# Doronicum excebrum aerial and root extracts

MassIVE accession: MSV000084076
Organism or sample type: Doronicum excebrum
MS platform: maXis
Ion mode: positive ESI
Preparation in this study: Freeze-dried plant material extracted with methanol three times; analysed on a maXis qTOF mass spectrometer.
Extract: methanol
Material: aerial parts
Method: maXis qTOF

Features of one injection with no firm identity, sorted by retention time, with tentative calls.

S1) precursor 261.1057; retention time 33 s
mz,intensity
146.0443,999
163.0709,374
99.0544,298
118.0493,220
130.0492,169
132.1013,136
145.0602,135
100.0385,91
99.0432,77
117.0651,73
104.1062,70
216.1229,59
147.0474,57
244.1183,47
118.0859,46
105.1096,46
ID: Ion formula probably C10H17N2O6+.
Chance of each structure for C10H16N2O6 [M+H]+: 29% Oxypinnatanine, NC(CC(O)C(=O)NC1OCC=C1CO)C(=O)O; 71% none of these
Annotated peaks: 99.0432 = C5H7O2+; 99.0544 = C4H7N2O+; 100.0385 = C4H6NO2+; 104.1062 = C5H14NO+; 117.0651 = C4H9N2O2+; 118.0493 = C4H8NO3+; 118.0859 = C5H12NO2+; 130.0492 = C5H8NO3+; 132.1013 = C6H14NO2+; 145.0602 = C5H9N2O3+; 146.0443 = C5H8NO4+; 163.0709 = C5H11N2O4+ (loss of C5H6O2)

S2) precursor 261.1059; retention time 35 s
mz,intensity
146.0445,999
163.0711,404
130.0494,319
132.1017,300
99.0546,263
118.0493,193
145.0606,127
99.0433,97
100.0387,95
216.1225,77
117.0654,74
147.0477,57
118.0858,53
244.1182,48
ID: Ion formula probably C10H17N2O6+.
Chance of each structure for C10H16N2O6 [M+H]+: 29% Oxypinnatanine, NC(CC(O)C(=O)NC1OCC=C1CO)C(=O)O; 71% none of these
Annotated peaks: 99.0433 = C5H7O2+; 99.0546 = C4H7N2O+; 100.0387 = C4H6NO2+; 117.0654 = C4H9N2O2+; 118.0493 = C4H8NO3+; 118.0858 = C5H12NO2+; 130.0494 = C5H8NO3+; 132.1017 = C6H14NO2+; 145.0606 = C5H9N2O3+; 146.0445 = C5H8NO4+; 163.0711 = C5H11N2O4+ (loss of C5H6O2)

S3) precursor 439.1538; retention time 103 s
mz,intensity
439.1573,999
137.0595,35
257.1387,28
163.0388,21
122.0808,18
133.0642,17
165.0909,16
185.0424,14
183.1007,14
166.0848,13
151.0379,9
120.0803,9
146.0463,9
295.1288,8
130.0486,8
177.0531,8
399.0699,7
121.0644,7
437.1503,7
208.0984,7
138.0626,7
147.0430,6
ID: By mass alone: 122.0808 C4H12NO3+, 121.0644 C8H9O+, 120.0803 C8H10N+. Commonly read as 120.0803 (phenylalanine immonium), though other structures fit.

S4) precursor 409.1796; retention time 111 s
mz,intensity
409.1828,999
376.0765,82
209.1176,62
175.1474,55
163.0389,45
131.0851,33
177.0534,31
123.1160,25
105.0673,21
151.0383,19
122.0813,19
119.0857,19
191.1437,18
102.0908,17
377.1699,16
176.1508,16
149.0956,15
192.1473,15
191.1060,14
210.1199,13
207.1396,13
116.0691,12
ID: By mass alone: 149.0956 C10H13O+, 131.0851 C10H11+, 123.1160 C9H15+, 122.0813 C4H12NO3+, 119.0857 C9H11+.

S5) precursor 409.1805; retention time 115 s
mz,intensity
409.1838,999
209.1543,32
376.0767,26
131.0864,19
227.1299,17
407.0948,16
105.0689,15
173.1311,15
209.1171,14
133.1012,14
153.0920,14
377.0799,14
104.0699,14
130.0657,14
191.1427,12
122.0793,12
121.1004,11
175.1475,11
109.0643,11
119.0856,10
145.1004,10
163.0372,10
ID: By mass alone: 145.1004 C11H13+, 133.1012 C10H13+, 121.1004 C9H13+, 119.0856 C9H11+, 105.0689 C8H9+, 104.0699 C4H10NO2+.

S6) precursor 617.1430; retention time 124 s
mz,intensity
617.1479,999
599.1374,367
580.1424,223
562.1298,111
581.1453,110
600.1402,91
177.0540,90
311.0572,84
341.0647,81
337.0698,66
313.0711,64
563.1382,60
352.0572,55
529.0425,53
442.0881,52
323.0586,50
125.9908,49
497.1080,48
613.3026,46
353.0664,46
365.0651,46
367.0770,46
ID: [M+Na]+ of C27H30O15; probably Vicenin 2, O=c1cc(-c2ccc(O)cc2)oc2c(C3OC(CO)C(O)C(O)C3O)c(O)c(C3OC(CO)C(O)C(O)C3O)c(O)c12 or a near isomer.
Chance of each structure for C27H30O15 [M+Na]+: 48% Vicenin 2, O=c1cc(-c2ccc(O)cc2)oc2c(C3OC(CO)C(O)C(O)C3O)c(O)c(C3OC(CO)C(O)C(O)C3O)c(O)c12; 17% O=c1c(-c2ccc(O)cc2)coc2c(C3OC(CO)C(O)C(O)C3O)c(O)c(C3OC(CO)C(O)C(O)C3O)c(O)c12; 6% O=c1c(C2OC(CO)C(O)C(O)C2O)c(-c2ccc(O)c(O)c2)oc2cc(C3OC(CO)C(O)C(O)C3O)cc(O)c12; 5% O=C(C=Cc1ccc(O)cc1)C1=C(O)C2=C(OC3C2OC(CO)C(O)C3O)C(O)(C2OC(CO)C(O)C(O)C2O)C1=O; 5% chrysoeriol C-hexoside-C-pentoside, COc1cc(-c2cc(=O)c3c(O)cc(O)c(C4OC(CO)C(O)C(O)C4O)c3o2)cc(C2OC(O)C(O)C2CO)c1O; 19% none of these
Annotated peaks: 177.0540 = C10H9O3+; 311.0572 = C8H16NaO11+; 313.0711 = C17H13O6+; 337.0698 = C19H13O6+; 341.0647 = C18H13O7+; 352.0572 = C19H12O7+•; 365.0651 = C20H13O7+; 367.0770 = C18H16NaO7+; 442.0881 = C22H18O10+•; 497.1080 = C25H21O11+; 580.1424 = C26H28O15+•; 599.1374 = C27H28NaO14+ (loss of H2O); 617.1479 = precursor

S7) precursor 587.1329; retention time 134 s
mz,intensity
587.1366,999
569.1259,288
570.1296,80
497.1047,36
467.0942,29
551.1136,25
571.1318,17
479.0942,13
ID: [M+Na]+ of C26H28O14; best candidate, uncertain: Schaftoside, O=c1cc(-c2ccc(O)cc2)oc2c(C3OCC(O)C(O)C3O)c(O)c(C3OC(CO)C(O)C(O)C3O)c(O)c12. Class: Flavonoids.
Chance of each structure for C26H28O14 [M+Na]+: 59% Schaftoside, O=c1cc(-c2ccc(O)cc2)oc2c(C3OCC(O)C(O)C3O)c(O)c(C3OC(CO)C(O)C(O)C3O)c(O)c12; 11% Isoschaftoside, O=c1cc(-c2ccc(O)cc2)oc2c(C3OC(CO)C(O)C(O)C3O)c(O)c(C3OCC(O)C(O)C3O)c(O)c12; 3% COc1ccc(-c2cc(=O)c3c(O)c(C4OCC(O)C(O)C4O)c(O)c(C4OCC(O)C(O)C4O)c3o2)cc1O; 27% none of these
Annotated peaks: 569.1259 = C26H26NaO13+ (loss of H2O); 587.1366 = precursor

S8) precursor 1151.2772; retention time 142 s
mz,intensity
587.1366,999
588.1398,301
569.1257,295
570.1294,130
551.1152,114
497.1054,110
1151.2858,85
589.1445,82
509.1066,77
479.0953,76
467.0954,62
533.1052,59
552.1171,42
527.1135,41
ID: Ion formula C52H56NaO28+; adduct and structure open. Much of the strong signal is not assigned to this ion.

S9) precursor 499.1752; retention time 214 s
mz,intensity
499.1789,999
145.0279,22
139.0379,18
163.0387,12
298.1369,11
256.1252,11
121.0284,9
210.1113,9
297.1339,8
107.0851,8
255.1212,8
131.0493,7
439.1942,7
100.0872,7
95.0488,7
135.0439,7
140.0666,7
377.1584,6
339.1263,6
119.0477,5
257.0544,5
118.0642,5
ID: By mass alone: 118.0642 C8H8N+, 107.0851 C8H11+, 95.0488 C6H7O+.

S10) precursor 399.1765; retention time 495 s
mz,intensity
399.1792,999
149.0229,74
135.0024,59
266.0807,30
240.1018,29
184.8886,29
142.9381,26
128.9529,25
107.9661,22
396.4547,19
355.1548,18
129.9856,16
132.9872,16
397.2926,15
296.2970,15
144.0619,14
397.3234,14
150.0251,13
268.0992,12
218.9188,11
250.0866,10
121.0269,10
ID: Ion formula probably C23H27O6+.

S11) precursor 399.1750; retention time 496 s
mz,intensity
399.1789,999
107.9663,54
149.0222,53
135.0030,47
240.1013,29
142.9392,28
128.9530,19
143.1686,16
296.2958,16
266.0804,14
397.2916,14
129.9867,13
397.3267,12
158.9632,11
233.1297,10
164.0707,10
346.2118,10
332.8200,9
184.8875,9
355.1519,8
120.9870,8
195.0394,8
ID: Ion formula probably C21H28NaO6+.

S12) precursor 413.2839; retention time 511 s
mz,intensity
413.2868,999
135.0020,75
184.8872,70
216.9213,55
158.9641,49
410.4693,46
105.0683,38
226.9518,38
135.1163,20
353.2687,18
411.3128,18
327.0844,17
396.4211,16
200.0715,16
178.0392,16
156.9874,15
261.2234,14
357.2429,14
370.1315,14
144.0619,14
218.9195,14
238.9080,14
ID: By mass alone: 135.1163 C10H15+.

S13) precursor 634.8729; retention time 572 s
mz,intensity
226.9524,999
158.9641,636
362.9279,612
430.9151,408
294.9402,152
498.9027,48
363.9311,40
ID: Reads as inorganic or metal-containing ion.

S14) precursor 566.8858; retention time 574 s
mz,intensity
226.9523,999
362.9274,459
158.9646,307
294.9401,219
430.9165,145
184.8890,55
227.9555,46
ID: Reads as inorganic or metal-containing ion.

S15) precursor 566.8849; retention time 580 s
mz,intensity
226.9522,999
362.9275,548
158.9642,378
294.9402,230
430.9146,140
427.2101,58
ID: Reads as inorganic or metal-containing ion.

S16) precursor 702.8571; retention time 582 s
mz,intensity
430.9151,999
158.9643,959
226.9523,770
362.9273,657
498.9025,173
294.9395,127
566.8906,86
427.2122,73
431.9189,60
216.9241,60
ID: Likely salt cluster ion: C10H6O16F6Na9+.

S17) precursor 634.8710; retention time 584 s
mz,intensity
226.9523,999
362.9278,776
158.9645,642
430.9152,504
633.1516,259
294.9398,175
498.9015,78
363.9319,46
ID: Reads as inorganic or metal-containing ion.

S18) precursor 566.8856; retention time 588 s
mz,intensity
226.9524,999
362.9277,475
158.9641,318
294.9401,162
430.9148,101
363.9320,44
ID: Reads as inorganic or metal-containing ion.

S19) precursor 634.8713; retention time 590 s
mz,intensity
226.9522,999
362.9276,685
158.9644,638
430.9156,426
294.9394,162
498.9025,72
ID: Reads as inorganic or metal-containing ion.

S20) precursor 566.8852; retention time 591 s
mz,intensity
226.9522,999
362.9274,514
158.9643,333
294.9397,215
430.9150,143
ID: Reads as inorganic or metal-containing ion.

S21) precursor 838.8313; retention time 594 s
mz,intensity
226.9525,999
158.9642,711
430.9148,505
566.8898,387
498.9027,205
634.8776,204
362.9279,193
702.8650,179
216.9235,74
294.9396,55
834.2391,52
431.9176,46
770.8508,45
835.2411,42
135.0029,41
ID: Likely salt cluster ion: C12H8O20F6Na11+.

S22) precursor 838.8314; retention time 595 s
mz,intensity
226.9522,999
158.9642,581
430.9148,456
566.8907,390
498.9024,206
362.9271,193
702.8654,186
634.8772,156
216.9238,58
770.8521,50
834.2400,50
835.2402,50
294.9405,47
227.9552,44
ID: Likely salt cluster ion: C12H8O20F6Na11+.
